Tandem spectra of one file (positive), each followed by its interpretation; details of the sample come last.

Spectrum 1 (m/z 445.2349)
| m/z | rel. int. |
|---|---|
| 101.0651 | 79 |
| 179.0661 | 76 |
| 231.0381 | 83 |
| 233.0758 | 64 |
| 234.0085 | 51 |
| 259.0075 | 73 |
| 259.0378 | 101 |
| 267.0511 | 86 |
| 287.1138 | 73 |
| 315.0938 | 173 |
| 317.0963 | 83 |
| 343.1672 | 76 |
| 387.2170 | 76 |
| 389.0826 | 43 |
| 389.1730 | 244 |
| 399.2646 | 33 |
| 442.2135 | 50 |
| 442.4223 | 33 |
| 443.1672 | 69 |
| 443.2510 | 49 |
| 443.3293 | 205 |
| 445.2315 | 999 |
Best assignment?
Ion formula probably C20H39NaO7P+. This ion alone may not settle the call. Retention time: 6.7 min.

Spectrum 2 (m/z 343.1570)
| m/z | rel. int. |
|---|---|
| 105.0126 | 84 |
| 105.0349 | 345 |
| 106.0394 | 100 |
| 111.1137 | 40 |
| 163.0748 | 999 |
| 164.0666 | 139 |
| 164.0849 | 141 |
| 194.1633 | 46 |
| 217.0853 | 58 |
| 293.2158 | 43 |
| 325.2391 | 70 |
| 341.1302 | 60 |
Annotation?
[M+H]+ of C20H22O5; a weak lead is Di(propylene glycol) dibenzoate, CC(COCC(C)OC(=O)c1ccccc1)OC(=O)c1ccccc1 or something close to it. A better scan would help confirm this. Confidence 0.69. Retention time: 7.2 min.
Chance of each structure for C20H22O5 [M+H]+: Di(propylene glycol) dibenzoate, CC(COCC(C)OC(=O)c1ccccc1)OC(=O)c1ccccc1: 0.42 | 2-(2-benzoyloxypropoxy)propyl benzoate, CC(COC(=O)c1ccccc1)OCC(C)OC(=O)c1ccccc1: 0.07 | 3-(3-benzoyloxypropoxy)propyl benzoate, O=C(OCCCOCCCOC(=O)c1ccccc1)c1ccccc1: 0.04 | other: 0.47
Peaks: 105.0349 = C7H5O+ | 163.0748 = C10H11O2+ (C10H12O3 lost) | 217.0853 = C13H13O3+ (C7H10O2 lost)

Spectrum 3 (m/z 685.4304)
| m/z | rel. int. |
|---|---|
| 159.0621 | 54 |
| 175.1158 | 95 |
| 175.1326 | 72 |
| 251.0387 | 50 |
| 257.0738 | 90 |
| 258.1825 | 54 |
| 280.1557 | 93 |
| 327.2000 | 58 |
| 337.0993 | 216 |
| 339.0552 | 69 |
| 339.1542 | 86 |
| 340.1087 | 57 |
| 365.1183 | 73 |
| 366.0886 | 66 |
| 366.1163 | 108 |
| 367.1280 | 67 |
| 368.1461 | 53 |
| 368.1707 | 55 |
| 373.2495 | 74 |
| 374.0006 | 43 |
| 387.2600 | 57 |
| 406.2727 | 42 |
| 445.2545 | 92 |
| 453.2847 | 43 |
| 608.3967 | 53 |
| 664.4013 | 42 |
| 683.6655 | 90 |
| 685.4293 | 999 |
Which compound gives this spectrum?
Ion formula probably C42H63NaO4P+. This ion alone may not settle the call. Retention time: 9.0 min.

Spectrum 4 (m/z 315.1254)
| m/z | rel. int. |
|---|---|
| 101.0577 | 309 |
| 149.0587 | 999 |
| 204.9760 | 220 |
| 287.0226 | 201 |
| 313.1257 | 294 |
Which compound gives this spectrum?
Ion formula probably C18H19O5+. A better scan would help confirm this. Much of the strong signal is not assigned to this ion. Retention time: 9.8 min.

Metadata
Mass spectrometer: maXis
Sample: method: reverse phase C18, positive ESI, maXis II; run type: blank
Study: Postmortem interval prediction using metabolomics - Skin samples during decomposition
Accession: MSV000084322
